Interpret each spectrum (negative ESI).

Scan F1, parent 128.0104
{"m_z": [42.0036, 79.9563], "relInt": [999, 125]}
Ion formula C3H2N3O3-; adduct and structure open. Some main peaks are unassigned, so the spectrum may be mixed. Elutes at 153 s.

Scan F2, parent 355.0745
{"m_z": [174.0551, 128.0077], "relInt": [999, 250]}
Likely Penicillin G, CC1(C)SC2C(NC(=O)Cc3ccccc3)C(=O)N2C1C(=O)O or a close isomer (C16H18N2O4S, [M+Na-2H]-). This ion alone may not settle the call. Confidence 0.71. Elutes at 153 s.
Fragment ions: 174.0551 C10H8NO2-

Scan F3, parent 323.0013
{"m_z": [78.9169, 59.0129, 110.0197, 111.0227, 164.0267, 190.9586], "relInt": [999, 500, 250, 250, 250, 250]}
Losses from the precursor: C5H8O4 to 190.9586. Fragments with one fitting formula: 59.0129 C2H3O2-. Formula: undetermined. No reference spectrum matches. Elutes at 160 s.

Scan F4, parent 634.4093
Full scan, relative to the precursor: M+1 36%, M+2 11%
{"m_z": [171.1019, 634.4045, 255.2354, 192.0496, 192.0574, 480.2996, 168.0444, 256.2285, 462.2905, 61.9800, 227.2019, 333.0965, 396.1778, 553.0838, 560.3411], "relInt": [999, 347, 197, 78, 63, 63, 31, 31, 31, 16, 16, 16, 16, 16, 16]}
Likely formula C32H62NO9P ([M-H]-, ion C32H61NO9P-). A better scan would help confirm this. Confidence 0.93. Elutes at 159 s.
Fragment ions: 171.1019 C9H15O3-; 192.0496 C6H10NO6-; 634.4045 C32H61NO9P- precursor
Structure candidates for C32H62NO9P [M-H]-, most likely first: CCCCCCCCCCCCCCCC(=O)OCC(COP(=O)(O)OCCN(C)C)OC(=O)CCCCCCCC=O 13%; something else 87%

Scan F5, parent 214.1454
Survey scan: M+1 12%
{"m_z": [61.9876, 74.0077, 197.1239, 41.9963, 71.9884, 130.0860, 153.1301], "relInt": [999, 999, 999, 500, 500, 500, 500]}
Ion formula probably C11H20NO3-. A better scan would help confirm this. Some main peaks are unassigned, so the spectrum may be mixed. Elutes at 153 s.

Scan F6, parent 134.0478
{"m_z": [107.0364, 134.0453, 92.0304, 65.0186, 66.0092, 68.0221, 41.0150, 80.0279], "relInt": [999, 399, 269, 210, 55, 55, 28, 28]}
Likely Adenine, Nc1nc[nH]c2ncnc1-2 or a close isomer (C5H5N5, [M-H]-). Confidence 0.71. Elutes at 156 s.
Fragment ions: 107.0364 C4H3N4-
Structure candidates for C5H5N5 [M-H]-, most likely first: Adenine, Nc1nc[nH]c2ncnc1-2 45%; something else 55%

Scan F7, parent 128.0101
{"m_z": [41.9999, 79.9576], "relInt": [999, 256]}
Ion formula probably C3H2N3O3-. Elutes at 154 s.

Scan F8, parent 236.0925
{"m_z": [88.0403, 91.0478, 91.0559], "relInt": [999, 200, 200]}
Likely formula C12H15NO4 ([M-H]-, ion C12H14NO4-). Confidence 0.90. Elutes at 159 s.
Fragment ions: 88.0403 C3H6NO2-; 91.0559 C7H7-
Structure candidates for C12H15NO4 [M-H]-, most likely first: 1-carboxyethylphenylalanine, CC(NC(Cc1ccccc1)C(=O)O)C(=O)O 30%; N-lactoyl-phenylalanine, CC(O)C(=O)NC(Cc1ccccc1)C(=O)O 14%; 4-[2-[(2-methoxyacetyl)amino]ethyl]benzoic acid, COCC(=O)NCCc1ccc(C(=O)O)cc1 10%; 2-(2-phenylethylamino)butanedioic acid, O=C(O)CC(NCCc1ccccc1)C(=O)O 8%; 2-[3-(4-hydroxyphenyl)propanoylamino]propanoic acid, CC(NC(=O)CCc1ccc(O)cc1)C(=O)O 4%; something else 34%

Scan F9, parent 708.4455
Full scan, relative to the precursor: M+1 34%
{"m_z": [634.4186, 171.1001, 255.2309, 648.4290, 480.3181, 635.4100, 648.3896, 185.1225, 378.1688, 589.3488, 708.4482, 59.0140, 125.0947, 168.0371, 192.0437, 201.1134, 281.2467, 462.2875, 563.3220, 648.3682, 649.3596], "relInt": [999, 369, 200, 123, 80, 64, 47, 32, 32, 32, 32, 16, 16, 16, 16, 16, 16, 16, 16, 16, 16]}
Ion formula probably C35H67NO11P-. This ion alone may not settle the call. Elutes at 159 s.

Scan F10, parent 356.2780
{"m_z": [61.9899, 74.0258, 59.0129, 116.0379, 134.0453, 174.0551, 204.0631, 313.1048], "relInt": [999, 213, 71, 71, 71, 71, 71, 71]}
Fragments with one fitting formula: 74.0258 C2H4NO2-, 59.0129 C2H3O2-. Formula: undetermined. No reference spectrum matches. The spectrum may be mixed. Elutes at 156 s.

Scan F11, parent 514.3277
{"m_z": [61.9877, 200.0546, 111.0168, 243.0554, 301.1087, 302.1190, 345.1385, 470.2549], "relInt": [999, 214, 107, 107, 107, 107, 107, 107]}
Tentative formulas, best first: C29H44N3O5- 0.16. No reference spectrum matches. Elutes at 160 s.

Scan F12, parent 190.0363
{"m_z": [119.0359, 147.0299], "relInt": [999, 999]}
Likely formula C7H5N5O2 ([M-H]-, ion C7H4N5O2-). Confidence 0.96. Elutes at 161 s.
Fragment ions: 119.0359 C5H3N4-
Structure candidates for C7H5N5O2 [M-H]-, most likely first: 2-amino-4-oxo-1H-pteridine-6-carbaldehyde, Nc1nc(=O)c2nc(C=O)cnc2[nH]1 22%; something else 78%

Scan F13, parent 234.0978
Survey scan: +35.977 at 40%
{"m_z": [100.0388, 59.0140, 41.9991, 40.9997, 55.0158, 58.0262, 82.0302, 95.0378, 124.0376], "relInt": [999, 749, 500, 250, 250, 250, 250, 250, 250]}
Ion formula probably C9H16NO6-. A better scan would help confirm this. Confidence 0.81. Elutes at 162 s.
Fragment ions: 41.9991 CNO-; 59.0140 C2H3O2-; 82.0302 C4H4NO-
Structure candidates for C9H17NO6 [M-H]-, most likely first: Methyl 2-acetamido-2-deoxy-glucopyranoside, COC1OC(CO)C(O)C(O)C1NC(C)=O 12%; CC(=O)NC1C(O)OC(CCO)C(O)C1O 8%; COC1C(O)C(CO)OC(O)C1NC(C)=O 6%; COCC1OC(O)C(NC(C)=O)C(O)C1O 5%; COC(C(O)CO)C(O)C(C=O)NC(C)=O 3%; something else 66%

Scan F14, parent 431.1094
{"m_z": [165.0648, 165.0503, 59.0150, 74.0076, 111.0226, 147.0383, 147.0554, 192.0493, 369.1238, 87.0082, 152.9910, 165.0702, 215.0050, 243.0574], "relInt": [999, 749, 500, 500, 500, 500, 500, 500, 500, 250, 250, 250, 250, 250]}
Fragments with one fitting formula: 87.0082 C3H3O3-, 59.0150 C2H3O2-. Formula: undetermined. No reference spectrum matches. Elutes at 156 s.

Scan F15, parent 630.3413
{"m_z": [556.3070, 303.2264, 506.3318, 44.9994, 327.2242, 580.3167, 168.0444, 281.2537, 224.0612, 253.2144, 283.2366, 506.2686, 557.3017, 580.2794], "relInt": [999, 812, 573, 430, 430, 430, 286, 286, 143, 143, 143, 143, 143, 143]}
Ion formula probably C29H54NNaO10P-. This ion alone may not settle the call. Elutes at 162 s.

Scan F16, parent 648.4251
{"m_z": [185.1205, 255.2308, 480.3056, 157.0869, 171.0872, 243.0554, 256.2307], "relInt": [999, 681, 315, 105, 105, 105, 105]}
Likely the lipid PC 25:1;O (C33H64NO9P, [M-H]-). Confidence 0.71. Elutes at 158 s.
Fragment ions: 157.0869 C8H13O3-; 255.2308 C16H31O2-; 480.3056 C23H47NO7P-

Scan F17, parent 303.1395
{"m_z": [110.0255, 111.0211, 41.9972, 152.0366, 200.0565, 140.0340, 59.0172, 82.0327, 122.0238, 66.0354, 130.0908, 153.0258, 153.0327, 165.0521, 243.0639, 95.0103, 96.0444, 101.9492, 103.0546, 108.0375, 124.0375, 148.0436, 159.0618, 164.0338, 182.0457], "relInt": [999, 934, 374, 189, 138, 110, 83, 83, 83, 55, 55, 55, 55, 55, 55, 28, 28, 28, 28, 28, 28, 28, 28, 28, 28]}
Fragments with one fitting formula: 110.0255 C5H4NO2-, 66.0354 C4H4N-. Formula: undetermined. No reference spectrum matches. Elutes at 156 s.

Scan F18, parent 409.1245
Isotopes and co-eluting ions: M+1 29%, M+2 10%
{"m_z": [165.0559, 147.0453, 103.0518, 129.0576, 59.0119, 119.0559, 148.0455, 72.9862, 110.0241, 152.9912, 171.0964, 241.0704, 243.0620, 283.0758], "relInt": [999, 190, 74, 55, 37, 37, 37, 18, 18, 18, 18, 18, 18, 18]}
Formula: undetermined. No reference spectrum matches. Elutes at 157 s.

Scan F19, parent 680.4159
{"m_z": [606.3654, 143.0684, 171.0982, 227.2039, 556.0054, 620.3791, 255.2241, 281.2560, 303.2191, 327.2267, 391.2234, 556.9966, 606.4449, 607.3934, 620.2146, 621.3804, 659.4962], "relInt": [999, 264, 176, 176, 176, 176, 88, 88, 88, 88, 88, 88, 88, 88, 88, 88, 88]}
Ion formula C33H63NO11P-; adduct and structure open. This ion alone may not settle the call. Some main peaks are unassigned, so the spectrum may be mixed. The spectrum may be mixed. Elutes at 162 s.

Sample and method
Species: Homo sapiens
Acquired on: ABI Sciex 6600 TripleTOF
Study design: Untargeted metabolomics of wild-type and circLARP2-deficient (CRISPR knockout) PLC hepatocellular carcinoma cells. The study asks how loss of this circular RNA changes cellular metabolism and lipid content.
Genotype: wild type
Strain: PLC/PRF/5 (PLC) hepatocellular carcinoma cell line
Material: Cultured cells
Sample: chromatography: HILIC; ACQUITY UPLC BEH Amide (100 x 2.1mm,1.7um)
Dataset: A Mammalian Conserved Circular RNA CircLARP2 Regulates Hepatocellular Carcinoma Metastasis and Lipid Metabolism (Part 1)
